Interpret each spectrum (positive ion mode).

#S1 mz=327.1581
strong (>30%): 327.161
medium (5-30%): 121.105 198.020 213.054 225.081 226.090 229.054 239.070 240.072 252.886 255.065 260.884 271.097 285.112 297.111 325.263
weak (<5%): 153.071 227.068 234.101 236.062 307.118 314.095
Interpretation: Likely formula C20H22O4 ([M+H]+, ion C20H23O4+). Observed at 580 s.

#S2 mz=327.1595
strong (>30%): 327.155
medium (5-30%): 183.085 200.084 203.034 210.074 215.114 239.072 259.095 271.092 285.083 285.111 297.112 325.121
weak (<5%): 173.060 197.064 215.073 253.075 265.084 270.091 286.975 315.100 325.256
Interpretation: Neutral losses: C3H6 to 285.111, C5H8 to 259.095. No formula scored well. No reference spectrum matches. Observed at 581 s.

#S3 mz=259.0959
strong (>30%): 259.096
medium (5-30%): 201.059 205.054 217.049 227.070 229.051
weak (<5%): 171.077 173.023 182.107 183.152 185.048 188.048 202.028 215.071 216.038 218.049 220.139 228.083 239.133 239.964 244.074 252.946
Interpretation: Likely formula C15H14O4 ([M+H]+, ion C15H15O4+). Confidence 0.75. Observed at 585 s.
Assigned peaks: m/z 215.071 C13H11O3+ loss of C2H4O | m/z 217.049 C12H9O4+ loss of C3H6 | m/z 227.070 C14H11O3+ loss of CH4O | m/z 229.051 C13H9O4+ loss of C2H6 | m/z 259.096 C15H15O4+ (precursor)

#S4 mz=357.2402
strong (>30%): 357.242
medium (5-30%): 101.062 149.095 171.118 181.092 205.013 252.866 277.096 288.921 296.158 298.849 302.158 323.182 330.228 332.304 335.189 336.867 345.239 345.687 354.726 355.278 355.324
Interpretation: Ion formula C21H34NaO3+; adduct and structure open. Another ion of the same compound would help confirm this. Observed at 586 s.

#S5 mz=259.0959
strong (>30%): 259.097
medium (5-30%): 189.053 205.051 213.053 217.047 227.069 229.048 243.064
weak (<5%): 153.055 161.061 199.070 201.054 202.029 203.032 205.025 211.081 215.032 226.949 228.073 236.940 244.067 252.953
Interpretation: Likely formula C15H14O4 ([M+H]+, ion C15H15O4+). Confidence 0.85. Observed at 587 s.
Chance of each structure for C15H14O4 [M+H]+: 25% Xanthoxyletin, COc1c2c(cc3oc(=O)ccc13)OC(C)(C)C=C2 | 6% Luvangetin, COc1c2c(cc3ccc(=O)oc13)C=CC(C)(C)O2 | 5% Alloxanthoxyletin, COc1cc2oc(=O)ccc2c2c1C=CC(C)(C)O2 | 64% none of these
Assigned peaks: m/z 153.055 C8H9O3+ loss of C7H6O | m/z 161.061 C10H9O2+ loss of C5H6O2 | m/z 201.054 C12H9O3+ loss of C3H6O | m/z 203.032 C11H7O4+ loss of C4H8 | m/z 205.051 C11H9O4+ loss of C4H6 | m/z 213.053 C13H9O3+ loss of C2H6O | m/z 215.032 C12H7O4+ loss of C3H8 | m/z 227.069 C14H11O3+ loss of CH4O | m/z 229.048 C13H9O4+ loss of C2H6 | m/z 243.064 C14H11O4+ loss of CH4 | m/z 259.097 C15H15O4+ (precursor)

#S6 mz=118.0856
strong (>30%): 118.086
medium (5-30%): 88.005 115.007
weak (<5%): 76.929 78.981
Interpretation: Ion formula probably C5H12NO2+. Observed at 587 s.

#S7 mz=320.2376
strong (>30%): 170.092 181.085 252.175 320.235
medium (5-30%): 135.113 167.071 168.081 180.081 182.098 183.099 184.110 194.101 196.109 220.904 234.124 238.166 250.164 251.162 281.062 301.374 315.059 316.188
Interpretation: Ion formula probably C23H30N+. Observed at 587 s.

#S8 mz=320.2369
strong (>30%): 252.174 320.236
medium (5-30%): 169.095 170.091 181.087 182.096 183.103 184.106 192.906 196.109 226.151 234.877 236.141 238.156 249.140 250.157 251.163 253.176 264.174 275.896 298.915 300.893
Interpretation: Likely formula C23H29N ([M+H]+, ion C23H30N+). Confidence 0.71. Observed at 588 s.
Chance of each structure: 29% 2,6-bis(4-methylpent-3-enyl)-4-phenylpyridine, CC(C)=CCCc1cc(-c2ccccc2)cc(CCC=C(C)C)n1 as [M+H]+ | 3% C=C1c2ccc(CCCC)cc2-c2c(C)ccc[n+]2C1(CC)CC as [M]+ | 68% none of these
Assigned peaks: m/z 182.096 C13H12N+ loss of C10H18 | m/z 236.141 C17H18N+ loss of C6H12 | m/z 250.157 C18H20N+ loss of C5H10 | m/z 252.174 C18H22N+ loss of C5H8 | m/z 264.174 C19H22N+ loss of C4H8 | m/z 320.236 C23H30N+ (precursor)

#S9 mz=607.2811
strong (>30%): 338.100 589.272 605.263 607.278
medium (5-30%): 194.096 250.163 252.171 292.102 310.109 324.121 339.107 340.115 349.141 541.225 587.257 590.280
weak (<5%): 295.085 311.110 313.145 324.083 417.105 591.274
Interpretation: Ion formula probably C37H39N2O6+. Confidence 0.74. Observed at 589 s.
Assigned peaks: m/z 194.096 C14H12N+ | m/z 250.163 C11H24NO5+ | m/z 295.085 C20H11N2O+ | m/z 310.109 C18H16NO4+ | m/z 313.145 C19H21O4+ | m/z 324.121 C19H18NO4+ | m/z 338.100 C19H16NO5+ | m/z 340.115 C19H18NO5+ | m/z 417.105 C23H17N2O6+ loss of C14H22 | m/z 589.272 C37H37N2O5+ loss of H2O | m/z 607.278 C37H39N2O6+ (precursor)

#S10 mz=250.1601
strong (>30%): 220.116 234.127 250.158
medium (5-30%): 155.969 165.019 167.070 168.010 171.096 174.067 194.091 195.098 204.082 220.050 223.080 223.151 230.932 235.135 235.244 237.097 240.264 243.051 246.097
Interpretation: Ion formula probably C18H20N+. This scan alone may not settle the call. Observed at 590 s.

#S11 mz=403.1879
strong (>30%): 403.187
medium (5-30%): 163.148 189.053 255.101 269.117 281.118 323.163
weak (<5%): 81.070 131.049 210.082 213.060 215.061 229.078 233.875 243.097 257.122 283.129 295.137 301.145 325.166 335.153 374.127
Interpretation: [M+Na]+ of C24H28O4; best candidate, uncertain: Clausarin, C=CC(C)(C)c1cc2c(O)c3c(c(C(C)(C)C=C)c2oc1=O)OC(C)(C)C=C3. Another ion of the same compound would help confirm this. Confidence 0.55. Observed at 591 s.
Assigned peaks: m/z 81.070 C6H9+ | m/z 131.049 C9H7O+ | m/z 163.148 C12H19+ | m/z 243.097 C13H16NaO3+ loss of C11H12O | m/z 269.117 C17H17O3+ loss of C7H11NaO | m/z 281.118 C18H17O3+ loss of C6H11NaO | m/z 283.129 C16H20NaO3+ loss of C8H8O | m/z 301.145 C18H21O4+ loss of C6H7Na | m/z 403.187 C24H28NaO4+ (precursor)

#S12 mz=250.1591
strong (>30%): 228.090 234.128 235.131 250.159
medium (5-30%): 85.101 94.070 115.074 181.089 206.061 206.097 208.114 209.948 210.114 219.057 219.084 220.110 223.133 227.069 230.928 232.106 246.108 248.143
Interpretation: Ion formula probably C18H20N+. Observed at 591 s.

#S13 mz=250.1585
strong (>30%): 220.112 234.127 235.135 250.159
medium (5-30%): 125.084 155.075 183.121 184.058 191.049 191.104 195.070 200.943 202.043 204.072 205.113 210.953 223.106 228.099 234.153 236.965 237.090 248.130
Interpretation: Ion formula probably C18H20N+. Observed at 592 s.

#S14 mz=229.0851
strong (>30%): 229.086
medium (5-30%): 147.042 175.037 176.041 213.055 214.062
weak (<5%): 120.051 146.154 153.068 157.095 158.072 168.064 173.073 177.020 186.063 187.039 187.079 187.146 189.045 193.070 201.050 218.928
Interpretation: Ion formula probably C14H13O3+. Observed at 596 s.

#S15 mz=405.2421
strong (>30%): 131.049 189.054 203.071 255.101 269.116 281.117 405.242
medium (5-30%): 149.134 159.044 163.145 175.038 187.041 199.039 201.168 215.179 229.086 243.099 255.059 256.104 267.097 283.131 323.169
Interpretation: Candidate ion formulas, none certain: C19H37N2O5S+ 0.18. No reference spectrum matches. Observed at 598 s.

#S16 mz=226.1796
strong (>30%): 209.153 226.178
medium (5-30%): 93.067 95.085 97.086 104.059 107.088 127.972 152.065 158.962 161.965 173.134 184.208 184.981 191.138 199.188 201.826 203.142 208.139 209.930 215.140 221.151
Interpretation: Ion formula C13H24NO2+; adduct and structure open. Observed at 602 s.

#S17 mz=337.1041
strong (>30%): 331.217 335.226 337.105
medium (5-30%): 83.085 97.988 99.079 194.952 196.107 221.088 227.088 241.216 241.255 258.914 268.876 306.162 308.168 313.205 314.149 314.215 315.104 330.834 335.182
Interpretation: Ion formula probably C18H18NaO5+. This scan alone may not settle the call. Much of the strong signal is not assigned to this ion. Observed at 604 s.

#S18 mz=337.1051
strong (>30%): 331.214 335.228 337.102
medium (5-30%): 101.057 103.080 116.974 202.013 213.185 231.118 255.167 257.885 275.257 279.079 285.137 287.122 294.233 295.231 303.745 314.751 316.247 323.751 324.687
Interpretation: Ion formula probably C18H18NaO5+. This scan alone may not settle the call. Much of the strong signal is not assigned to this ion. Observed at 606 s.

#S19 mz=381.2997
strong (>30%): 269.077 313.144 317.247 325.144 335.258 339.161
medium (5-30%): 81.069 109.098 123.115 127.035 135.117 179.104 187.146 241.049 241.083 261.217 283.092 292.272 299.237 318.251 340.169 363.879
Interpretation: Ion formula probably C23H41O4+. Observed at 609 s.

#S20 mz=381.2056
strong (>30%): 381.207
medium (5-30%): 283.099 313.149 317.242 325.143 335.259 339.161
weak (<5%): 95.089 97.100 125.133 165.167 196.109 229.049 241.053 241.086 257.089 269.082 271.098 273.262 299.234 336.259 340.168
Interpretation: Ion formula C24H29O4+; adduct and structure open. This scan alone may not settle the call. Observed at 610 s.

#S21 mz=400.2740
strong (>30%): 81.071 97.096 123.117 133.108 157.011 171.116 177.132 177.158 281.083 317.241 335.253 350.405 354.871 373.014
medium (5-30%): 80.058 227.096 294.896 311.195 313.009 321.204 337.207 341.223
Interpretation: Fragments with one fitting formula: 123.117 C9H15+, 81.071 C6H9+. No formula scored well. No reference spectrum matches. Observed at 610 s.

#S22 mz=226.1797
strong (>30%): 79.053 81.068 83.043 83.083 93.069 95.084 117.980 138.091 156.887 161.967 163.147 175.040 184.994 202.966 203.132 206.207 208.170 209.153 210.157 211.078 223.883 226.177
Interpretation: Neutral losses: NH3 to 209.153, H2O to 208.170. No formula scored well. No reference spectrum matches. Observed at 612 s.

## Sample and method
Organism: Citrus sinensis
MS platform: maXis 4G
Preparation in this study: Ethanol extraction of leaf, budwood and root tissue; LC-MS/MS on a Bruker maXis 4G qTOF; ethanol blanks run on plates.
Sample metadata: disease rating: 2; genotype: rootstock Swingle; material: Roots; health: Survivor; extract: ethanol; setting: orchard grove; strain: Hamlin scion
Study: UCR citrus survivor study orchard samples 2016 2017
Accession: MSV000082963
